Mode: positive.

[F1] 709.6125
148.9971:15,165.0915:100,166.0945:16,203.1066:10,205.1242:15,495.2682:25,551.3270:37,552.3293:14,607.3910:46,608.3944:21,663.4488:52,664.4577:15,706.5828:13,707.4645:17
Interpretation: Best ion formula, uncertain: C47H81O4+. Much of the strong signal is not assigned to this ion. Retention time: 11.8 min.

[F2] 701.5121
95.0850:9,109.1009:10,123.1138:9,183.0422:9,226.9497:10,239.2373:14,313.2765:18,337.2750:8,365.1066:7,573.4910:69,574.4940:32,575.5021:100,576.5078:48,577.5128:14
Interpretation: Tentatively 1-palmitoyl-2-linoleoyl-glycero-3-phosphoethanol, CCCCCC=CCC=CCCCCCCCC(=O)OC(COC(=O)CCCCCCCCCCCCCCC)COP(=O)(O)OCC or a related isomer (C39H73O8P, [M+H]+). Likely class: Glycerophospholipids. Retention time: 13.1 min.
Candidates for C39H73O8P [M+H]+, with the chance of each: 1-palmitoyl-2-linoleoyl-glycero-3-phosphoethanol, CCCCCC=CCC=CCCCCCCCC(=O)OC(COC(=O)CCCCCCCCCCCCCCC)COP(=O)(O)OCC, p=0.54; CCCCCC=CCC=CCCCCCCCC(=O)OCC(COP(=O)(O)OCC)OC(=O)CCCCCCCCCCCCCCC, p=0.13; CCCCCC=CCC=CCCCCCCCC(=O)OC(COC(=O)C(C)CCCCCCCCCCCCC)COP(=O)(O)OCC, p=0.03; none of these, p=0.30
Peak formulas, by exact mass: 575.5021: C37H67O4+; 337.2750: C21H37O3+; 239.2373: C16H31O+; 183.0422: C5H12O5P+; 109.1009: C8H13+; 95.0850: C7H11+

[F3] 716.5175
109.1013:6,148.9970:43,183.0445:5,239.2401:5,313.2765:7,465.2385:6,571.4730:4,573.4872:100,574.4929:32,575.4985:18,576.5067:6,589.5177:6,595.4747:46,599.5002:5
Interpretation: Best ion formula, uncertain: C39H75NO8P+. Retention time: 10.5 min.
Peak formulas, by exact mass: 595.4747: C35H66NO4P+•; 589.5177: C38H69O4+; 573.4872: C37H65O4+; 571.4730: C37H63O4+; 183.0445: C12H7O2+; 109.1013: C8H13+

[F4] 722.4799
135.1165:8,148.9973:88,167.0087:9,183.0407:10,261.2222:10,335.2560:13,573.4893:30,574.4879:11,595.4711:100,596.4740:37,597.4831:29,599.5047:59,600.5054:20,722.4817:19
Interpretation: By mass alone: 135.1165 C10H15+. Retention time: 9.5 min.

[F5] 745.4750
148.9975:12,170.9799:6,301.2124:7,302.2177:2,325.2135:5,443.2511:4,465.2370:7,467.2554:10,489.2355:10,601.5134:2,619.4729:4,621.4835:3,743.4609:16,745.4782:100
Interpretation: C41H71NaO8P+; most likely C41H71O8P as [M+Na]+. No structure assigned. This scan alone may not settle the call. Retention time: 11.7 min.
Candidates for C41H71O8P [M+Na]+, with the chance of each: CCC=CCC=CCC=CCCCCCCCC(=O)OC(COC(=O)CCCCCCCC=CCC=CCCCCC)COP(=O)(O)OCC, p=0.30; none of these, p=0.70
Peak formulas, by exact mass: 745.4782: C41H71NaO8P+ (precursor); 621.4835: C39H66NaO4+; 489.2355: C25H39NaO6P+; 465.2370: C23H39NaO6P+; 443.2511: C21H41NaO6P+; 301.2124: C18H30NaO2+

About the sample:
MS platform: maXis
Method: C18 RP-UHPLC positive maXis
Run type: blank
Study: GFOP - Food - Plate16 fruit/veg
